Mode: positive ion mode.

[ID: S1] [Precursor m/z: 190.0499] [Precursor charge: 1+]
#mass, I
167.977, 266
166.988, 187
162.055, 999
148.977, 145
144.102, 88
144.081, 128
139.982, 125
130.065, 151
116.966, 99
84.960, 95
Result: [M+H]+ of C10H7NO3, probably Kynurenic acid, O=C(O)c1cc(=O)c2ccccc2[nH]1. Likely class: Quinolines and derivatives. (p = 0.74). Observed at 1.4 min.
Possible structures for C10H7NO3 [M+H]+ (probability): Kynurenic acid, O=C(O)c1cc(=O)c2ccccc2[nH]1 (0.74); other (0.26)
Peaks: 162.055: C9H8NO2+ (loss of CO)

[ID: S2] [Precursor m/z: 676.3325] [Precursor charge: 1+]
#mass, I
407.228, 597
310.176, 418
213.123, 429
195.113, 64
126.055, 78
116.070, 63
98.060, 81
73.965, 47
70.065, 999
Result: Ion C31H46N7O10+, likely [M+H]+ of C31H45N7O10; structure open. (p = 0.72). Observed at 2.2 min.
Peaks: 70.065: C4H8N+; 98.060: C5H8NO+; 116.070: C5H10NO2+; 126.055: C6H8NO2+; 195.113: C10H15N2O2+; 213.123: C10H17N2O3+; 310.176: C15H24N3O4+

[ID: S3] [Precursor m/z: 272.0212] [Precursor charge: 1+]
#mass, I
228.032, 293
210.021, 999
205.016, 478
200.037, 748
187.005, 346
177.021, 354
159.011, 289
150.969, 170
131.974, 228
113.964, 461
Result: Precursor loses CO2 to 228.032. Formula candidates: C10H10NO6S+, score 0.18. Observed at 1.0 min.

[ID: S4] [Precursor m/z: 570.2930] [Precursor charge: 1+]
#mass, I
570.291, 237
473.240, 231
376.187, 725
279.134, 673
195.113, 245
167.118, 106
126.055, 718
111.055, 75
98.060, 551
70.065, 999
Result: Likely O=C(O)C(Cc1ccc(O)cc1)NC(=O)C1CCCN1C(=O)C1CCCN1C(=O)C1CCCN1C(=O)C1CCCN1 or a close isomer (C29H39N5O7, [M+H]+). Likely class: Polypeptides. (p = 0.72). Observed at 2.3 min.
Possible structures for C29H39N5O7 [M+H]+ (probability): O=C(O)C(Cc1ccc(O)cc1)NC(=O)C1CCCN1C(=O)C1CCCN1C(=O)C1CCCN1C(=O)C1CCCN1 (0.72); other (0.28)
Peaks: 70.065: C4H8N+; 98.060: C5H8NO+; 111.055: C5H7N2O+; 126.055: C6H8NO2+; 167.118: C9H15N2O+; 195.113: C10H15N2O2+; 279.134: C14H19N2O4+; 376.187: C19H26N3O5+; 473.240: C24H33N4O6+ (loss of C5H7NO); 570.291: C29H40N5O7+ precursor

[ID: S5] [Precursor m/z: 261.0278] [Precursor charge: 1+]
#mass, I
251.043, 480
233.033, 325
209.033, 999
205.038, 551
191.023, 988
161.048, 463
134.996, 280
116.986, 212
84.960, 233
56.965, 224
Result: Reads as calcium adduct ion (CaC8H13O7+). (p = 0.77). Observed at 1.0 min.

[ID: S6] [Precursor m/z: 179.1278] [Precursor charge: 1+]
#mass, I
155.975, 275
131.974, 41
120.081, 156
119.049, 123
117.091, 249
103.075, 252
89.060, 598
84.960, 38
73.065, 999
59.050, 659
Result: Formula candidates: C8H19O4+, score 0.77. If right, neutral C8H18O4, [M+H]+. Under C8H19O4+: fragments: 117.091 C6H13O2+, 103.075 C5H11O2+, 89.060 C4H9O2+, 73.065 C4H9O+, 59.050 C3H7O+. Observed at 1.2 min.

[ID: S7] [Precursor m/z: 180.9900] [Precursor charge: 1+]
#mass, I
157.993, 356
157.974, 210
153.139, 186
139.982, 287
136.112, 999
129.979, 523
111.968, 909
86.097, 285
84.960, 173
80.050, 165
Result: Likely inorganic or metal-containing ion. A better scan would help confirm this. (p = 0.78). Observed at 1.6 min.

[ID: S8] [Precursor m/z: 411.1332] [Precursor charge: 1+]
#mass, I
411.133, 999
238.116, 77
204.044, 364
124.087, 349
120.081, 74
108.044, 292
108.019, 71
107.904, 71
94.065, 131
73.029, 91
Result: Fragments with one fitting formula: 124.087 C6H10N3+, 120.081 C8H10N+, 108.044 C6H6NO+, 94.065 C6H8N+, 73.029 C3H5O2+. Often a marker: 120.081 (phenylalanine immonium); isomers are possible. Observed at 1.4 min.

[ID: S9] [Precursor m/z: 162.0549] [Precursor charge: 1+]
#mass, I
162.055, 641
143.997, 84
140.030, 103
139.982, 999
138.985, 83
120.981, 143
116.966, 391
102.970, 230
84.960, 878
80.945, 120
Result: Composition C9H8NO2+; not identified further. Possibly formed in the source. Much of the strong signal is not assigned to this ion. Observed at 1.4 min.

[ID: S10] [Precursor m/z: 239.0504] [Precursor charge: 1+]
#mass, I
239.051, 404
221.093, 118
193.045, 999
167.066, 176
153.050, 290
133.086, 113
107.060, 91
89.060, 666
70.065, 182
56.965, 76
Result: Precursor loses CH2O2 to 193.045, C3H2O3 to 153.050. Fragments with one fitting formula: 70.065 C4H8N+. Often a marker: 70.065 (proline immonium); isomers are possible. Observed at 1.0 min.

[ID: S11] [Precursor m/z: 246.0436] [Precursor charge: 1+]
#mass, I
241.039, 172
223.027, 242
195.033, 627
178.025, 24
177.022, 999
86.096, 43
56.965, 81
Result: Reads as calcium adduct ion (CaC11H12NO3+). (p = 0.63). Observed at 2.4 min.

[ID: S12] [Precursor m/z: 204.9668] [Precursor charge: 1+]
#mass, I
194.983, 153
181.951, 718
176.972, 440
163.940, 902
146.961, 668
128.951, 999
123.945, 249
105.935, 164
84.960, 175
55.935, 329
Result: Likely inorganic or metal-containing ion. (p = 0.80). Observed at 1.6 min.

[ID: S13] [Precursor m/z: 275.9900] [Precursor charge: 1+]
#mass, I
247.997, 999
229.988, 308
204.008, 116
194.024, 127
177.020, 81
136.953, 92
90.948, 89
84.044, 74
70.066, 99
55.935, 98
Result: Fragments with one fitting formula: 84.044 C4H6NO+, 70.066 C4H8N+. Observed at 1.0 min.

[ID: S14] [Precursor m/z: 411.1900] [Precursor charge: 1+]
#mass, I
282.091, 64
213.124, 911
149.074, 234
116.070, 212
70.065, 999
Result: Fragments with one fitting formula: 116.070 C5H10NO2+, 70.065 C4H8N+. Often a marker: 70.065 (proline immonium); isomers are possible. Formula candidates: C15H31N4O7S+, score 0.13. Observed at 1.0 min.

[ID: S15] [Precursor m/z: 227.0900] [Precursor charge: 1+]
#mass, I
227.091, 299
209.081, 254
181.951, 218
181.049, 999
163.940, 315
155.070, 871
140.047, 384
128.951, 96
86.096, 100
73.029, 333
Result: Precursor loses C2H6O to 181.049. Fragments with one fitting formula: 155.070 C8H11O3+, 73.029 C3H5O2+. Observed at 2.3 min.

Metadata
Sample origin: Homo sapiens
Instrument: Q Exactive
Study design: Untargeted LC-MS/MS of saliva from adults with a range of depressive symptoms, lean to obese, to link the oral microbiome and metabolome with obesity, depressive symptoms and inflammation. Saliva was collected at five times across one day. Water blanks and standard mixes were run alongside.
This injection: extract: 80% methanol; material: saliva; time: waking
Title: SEED - Saliva Dataset
Accession: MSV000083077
